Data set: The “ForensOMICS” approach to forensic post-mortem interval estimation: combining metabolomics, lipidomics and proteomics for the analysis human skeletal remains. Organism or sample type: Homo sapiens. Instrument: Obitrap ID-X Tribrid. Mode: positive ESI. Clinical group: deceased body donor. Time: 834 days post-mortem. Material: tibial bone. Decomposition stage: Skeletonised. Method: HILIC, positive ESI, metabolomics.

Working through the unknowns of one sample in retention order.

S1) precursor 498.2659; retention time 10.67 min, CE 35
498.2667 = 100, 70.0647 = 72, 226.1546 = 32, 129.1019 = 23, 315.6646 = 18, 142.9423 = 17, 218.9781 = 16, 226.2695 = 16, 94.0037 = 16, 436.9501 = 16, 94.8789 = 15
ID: Unknown.

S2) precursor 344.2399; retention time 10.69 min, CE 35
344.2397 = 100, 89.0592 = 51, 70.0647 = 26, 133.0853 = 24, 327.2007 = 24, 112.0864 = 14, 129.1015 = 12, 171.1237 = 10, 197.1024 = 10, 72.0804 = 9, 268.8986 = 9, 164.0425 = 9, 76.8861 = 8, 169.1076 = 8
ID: No annotation. The spectrum may be mixed.

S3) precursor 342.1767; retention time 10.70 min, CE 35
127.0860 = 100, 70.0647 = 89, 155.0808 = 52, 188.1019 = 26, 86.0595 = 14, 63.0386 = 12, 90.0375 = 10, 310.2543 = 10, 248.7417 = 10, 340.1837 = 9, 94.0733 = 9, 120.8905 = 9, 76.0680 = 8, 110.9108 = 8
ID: Unknown.

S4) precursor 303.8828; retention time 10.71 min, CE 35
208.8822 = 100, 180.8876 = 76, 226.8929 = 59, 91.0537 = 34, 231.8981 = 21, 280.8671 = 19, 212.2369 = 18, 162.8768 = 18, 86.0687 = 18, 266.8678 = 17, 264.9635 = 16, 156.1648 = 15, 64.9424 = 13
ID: Reads as inorganic or metal-containing ion.

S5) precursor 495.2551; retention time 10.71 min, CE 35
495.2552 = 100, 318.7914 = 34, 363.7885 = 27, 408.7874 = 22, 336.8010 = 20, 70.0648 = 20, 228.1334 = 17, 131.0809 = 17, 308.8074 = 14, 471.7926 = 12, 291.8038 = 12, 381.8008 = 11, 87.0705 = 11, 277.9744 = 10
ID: Best ion formula, uncertain: C22H35N6O7+. This spectrum alone may not be enough to confirm it. Some main peaks are unassigned, so the spectrum may be mixed. The spectrum may be mixed.

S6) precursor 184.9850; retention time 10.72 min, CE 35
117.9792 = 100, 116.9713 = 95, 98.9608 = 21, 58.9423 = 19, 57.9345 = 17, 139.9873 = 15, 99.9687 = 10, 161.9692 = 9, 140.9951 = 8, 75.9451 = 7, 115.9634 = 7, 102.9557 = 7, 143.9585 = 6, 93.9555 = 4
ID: Reads as inorganic or metal-containing ion.

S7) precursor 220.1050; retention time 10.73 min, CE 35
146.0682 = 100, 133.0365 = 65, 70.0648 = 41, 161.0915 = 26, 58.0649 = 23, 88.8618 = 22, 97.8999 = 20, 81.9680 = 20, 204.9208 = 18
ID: Tentatively Hercynine, C[N+](C)(C)C(Cc1cnc[nH]1)C(=O)[O-] (C9H15N3O2, [M+Na]+). A better scan would help confirm this.
Peaks: 58.0649 C3H8N+ (C6H7N2NaO2 lost); 70.0648 C4H8N+ (C5H7N2NaO2 lost); 133.0365 C5H6N2NaO+ (C4H9NO lost); 146.0682 C6H9N3Na+ (C3H6O2 lost)
Chance of each structure for C9H15N3O2 [M+Na]+: Hercynine, C[N+](C)(C)C(Cc1cnc[nH]1)C(=O)[O-] (52%); something else (48%)

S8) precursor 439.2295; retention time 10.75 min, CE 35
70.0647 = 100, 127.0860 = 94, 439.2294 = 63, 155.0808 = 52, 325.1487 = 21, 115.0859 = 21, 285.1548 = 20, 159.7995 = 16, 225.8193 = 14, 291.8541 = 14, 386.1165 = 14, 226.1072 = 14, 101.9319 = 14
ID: Not annotated.

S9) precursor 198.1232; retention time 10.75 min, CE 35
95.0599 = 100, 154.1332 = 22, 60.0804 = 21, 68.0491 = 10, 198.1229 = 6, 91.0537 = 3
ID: [M+H]+ of C9H15N3O2, probably Hercynine, C[N+](C)(C)C(Cc1cnc[nH]1)C(=O)[O-]. Class: Carboxylic acids and derivatives.
Peaks: 60.0804 C3H10N+ protonated trimethylamine; 68.0491 C4H6N+ (C5H10N2O2 lost); 95.0599 C5H7N2+ (C4H9NO2 lost); 154.1332 C8H16N3+ (CO2 lost); 198.1229 precursor
Chance of each structure for C9H15N3O2 [M+H]+: Hercynine, C[N+](C)(C)C(Cc1cnc[nH]1)C(=O)[O-] (71%); something else (29%)

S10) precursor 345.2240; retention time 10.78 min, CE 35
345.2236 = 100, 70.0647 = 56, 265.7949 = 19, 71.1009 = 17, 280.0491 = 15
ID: Best ion formula, uncertain: C14H29N6O4+. A better scan would help confirm this.
Peaks: 70.0647 C4H8N+; 345.2236 precursor
Chance of each structure for C14H28N6O4 [M+H]+: Ile-Gly-Arg, CCC(C)C(N)C(=O)NCC(=O)NC(CCCN=C(N)N)C(=O)O (8%); Arg-Gly-Ile, CCC(C)C(NC(=O)CNC(=O)C(N)CCCN=C(N)N)C(=O)O (6%); Ile-Arg-Gly, CCC(C)C(N)C(=O)NC(CCCN=C(N)N)C(=O)NCC(=O)O (6%); Arg-Ile-Gly, CCC(C)C(NC(=O)C(N)CCCN=C(N)N)C(=O)NCC(=O)O (4%); Leu-Arg-Gly, CC(C)CC(N)C(=O)NC(CCCN=C(N)N)C(=O)NCC(=O)O (3%); something else (73%)

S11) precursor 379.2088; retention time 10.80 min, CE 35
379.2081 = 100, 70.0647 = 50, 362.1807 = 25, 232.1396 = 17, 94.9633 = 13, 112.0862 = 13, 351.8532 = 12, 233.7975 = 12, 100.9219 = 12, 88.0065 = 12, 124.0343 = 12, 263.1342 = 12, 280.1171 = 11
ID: Tentatively Arg-Gly-Phe, NC(N)=NCCCC(N)C(=O)NCC(=O)NC(Cc1ccccc1)C(=O)O or a related isomer (C17H26N6O4, [M+H]+). Class: Polypeptides. A better scan would help confirm this.
Peaks: 70.0647 C4H8N+; 112.0862 C5H10N3+; 232.1396 C8H18N5O3+ (C9H9NO lost); 280.1171 C15H14N5O+ (C2H13NO3 lost); 362.1807 C17H24N5O4+ (NH3 lost); 379.2081 precursor
Chance of each structure for C17H26N6O4 [M+H]+: Arg-Gly-Phe, NC(N)=NCCCC(N)C(=O)NCC(=O)NC(Cc1ccccc1)C(=O)O (54%); something else (46%)

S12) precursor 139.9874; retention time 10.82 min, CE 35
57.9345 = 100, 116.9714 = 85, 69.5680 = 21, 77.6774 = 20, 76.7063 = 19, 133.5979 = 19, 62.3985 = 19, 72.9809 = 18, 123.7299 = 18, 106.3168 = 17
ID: Reads as inorganic or metal-containing ion. A better scan would help confirm this.

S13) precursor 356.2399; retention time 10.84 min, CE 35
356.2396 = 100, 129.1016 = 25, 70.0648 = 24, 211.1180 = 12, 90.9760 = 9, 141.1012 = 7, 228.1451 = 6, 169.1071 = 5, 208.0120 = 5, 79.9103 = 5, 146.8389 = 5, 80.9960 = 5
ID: Not annotated.

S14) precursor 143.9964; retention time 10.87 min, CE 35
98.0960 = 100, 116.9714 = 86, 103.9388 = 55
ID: Reads as inorganic or metal-containing ion. A better scan would help confirm this.

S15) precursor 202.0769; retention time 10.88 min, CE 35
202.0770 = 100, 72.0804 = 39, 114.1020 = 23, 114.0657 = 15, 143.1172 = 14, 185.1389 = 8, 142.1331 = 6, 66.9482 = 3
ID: Unknown. The spectrum may be mixed.

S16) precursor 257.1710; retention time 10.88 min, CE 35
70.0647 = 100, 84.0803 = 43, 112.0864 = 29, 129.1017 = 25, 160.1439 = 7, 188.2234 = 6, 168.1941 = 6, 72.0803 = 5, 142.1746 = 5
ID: Not annotated.

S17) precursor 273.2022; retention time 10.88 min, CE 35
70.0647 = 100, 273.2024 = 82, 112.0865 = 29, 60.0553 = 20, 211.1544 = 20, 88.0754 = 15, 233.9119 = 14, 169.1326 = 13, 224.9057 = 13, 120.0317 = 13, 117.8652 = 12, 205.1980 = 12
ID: Not annotated.

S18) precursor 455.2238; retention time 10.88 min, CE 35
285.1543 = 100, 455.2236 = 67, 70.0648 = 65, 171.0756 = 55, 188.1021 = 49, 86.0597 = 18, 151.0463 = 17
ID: Best ion formula, uncertain: C19H31N6O7+. Another ion of the same compound would help confirm this.
Peaks: 70.0648 C4H8N+; 86.0597 C4H8NO+; 171.0756 C7H11N2O3+; 188.1021 C7H14N3O3+; 285.1543 C12H21N4O4+ (C7H10N2O3 lost); 455.2236 precursor

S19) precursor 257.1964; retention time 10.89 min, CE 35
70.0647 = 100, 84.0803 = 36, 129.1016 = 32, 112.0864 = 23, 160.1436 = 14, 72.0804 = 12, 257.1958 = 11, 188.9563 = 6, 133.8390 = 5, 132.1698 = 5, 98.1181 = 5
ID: C12H25N4O2+; most likely C12H24N4O2 as [M+H]+. No structure assigned. Class: Carboxylic acids and derivatives.
Peaks: 70.0647 C4H8N+ (C8H17N3O2 lost); 72.0804 C4H10N+ (C8H15N3O2 lost); 84.0803 C5H10N+ (C7H15N3O2 lost); 112.0864 C5H10N3+ (C7H15NO2 lost); 129.1016 C6H13N2O+ (C6H12N2O lost); 160.1436 C7H18N3O+ (C5H7NO lost); 257.1958 precursor
Chance of each structure for C12H24N4O2 [M+H]+: CNC(=O)C(CCCCN)NC(=O)C1CCCN1 (in silico) (16%); something else (84%)

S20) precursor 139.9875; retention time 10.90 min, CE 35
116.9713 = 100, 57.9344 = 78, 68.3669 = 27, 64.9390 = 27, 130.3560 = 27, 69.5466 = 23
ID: Reads as inorganic or metal-containing ion. A better scan would help confirm this.

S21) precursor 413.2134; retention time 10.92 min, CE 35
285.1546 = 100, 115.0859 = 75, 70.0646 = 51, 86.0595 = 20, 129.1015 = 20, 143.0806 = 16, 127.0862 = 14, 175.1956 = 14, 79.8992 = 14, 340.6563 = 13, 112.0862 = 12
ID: Unassigned.

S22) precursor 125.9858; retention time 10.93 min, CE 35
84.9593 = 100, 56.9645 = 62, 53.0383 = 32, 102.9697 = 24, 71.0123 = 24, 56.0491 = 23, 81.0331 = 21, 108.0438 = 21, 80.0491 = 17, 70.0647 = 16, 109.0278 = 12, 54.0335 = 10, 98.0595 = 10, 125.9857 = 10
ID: Likely calcium adduct ion: CaC3H4NO2+. The spectrum may be mixed.

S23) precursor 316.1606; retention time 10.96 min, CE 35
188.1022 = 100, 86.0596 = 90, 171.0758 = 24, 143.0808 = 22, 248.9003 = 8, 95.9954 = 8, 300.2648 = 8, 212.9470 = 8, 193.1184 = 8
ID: Best ion formula, uncertain: C12H22N5O5+.
Peaks: 86.0596 C4H8NO+; 143.0808 C6H11N2O2+ (C6H11N3O3 lost); 171.0758 C7H11N2O3+ (C5H11N3O2 lost); 188.1022 C7H14N3O3+ (C5H8N2O2 lost)

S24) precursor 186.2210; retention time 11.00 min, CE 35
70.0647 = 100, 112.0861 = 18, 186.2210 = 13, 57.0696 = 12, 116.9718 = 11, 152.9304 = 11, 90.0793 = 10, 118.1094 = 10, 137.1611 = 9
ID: The ion is C12H28N+. A better scan would help confirm this.

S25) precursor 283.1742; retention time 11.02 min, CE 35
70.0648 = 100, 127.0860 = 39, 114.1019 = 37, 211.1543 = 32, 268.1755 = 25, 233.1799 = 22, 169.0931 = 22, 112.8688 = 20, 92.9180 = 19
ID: No confident match or formula.

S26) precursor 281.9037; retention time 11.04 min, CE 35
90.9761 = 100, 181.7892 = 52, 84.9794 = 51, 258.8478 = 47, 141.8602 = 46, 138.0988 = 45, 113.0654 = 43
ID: Reads as inorganic or metal-containing ion.

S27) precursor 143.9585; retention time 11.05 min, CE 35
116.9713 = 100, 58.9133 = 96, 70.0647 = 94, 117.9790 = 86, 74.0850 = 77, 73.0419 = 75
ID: Reads as inorganic or metal-containing ion. A better scan would help confirm this. The spectrum may be mixed.

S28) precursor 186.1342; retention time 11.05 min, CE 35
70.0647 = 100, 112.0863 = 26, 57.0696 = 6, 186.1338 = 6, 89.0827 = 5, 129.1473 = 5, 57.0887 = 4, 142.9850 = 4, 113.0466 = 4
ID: Best ion formula, uncertain: C7H16N5O+.
Peaks: 57.0696 C4H9+ (C3H7N5O lost); 70.0647 C4H8N+ (C3H8N4O lost); 112.0863 C5H10N3+ (C2H6N2O lost); 186.1338 precursor

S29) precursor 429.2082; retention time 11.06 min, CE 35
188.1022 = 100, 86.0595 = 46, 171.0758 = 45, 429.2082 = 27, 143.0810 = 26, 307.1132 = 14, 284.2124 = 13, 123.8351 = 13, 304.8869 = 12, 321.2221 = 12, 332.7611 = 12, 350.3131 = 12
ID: Not annotated.
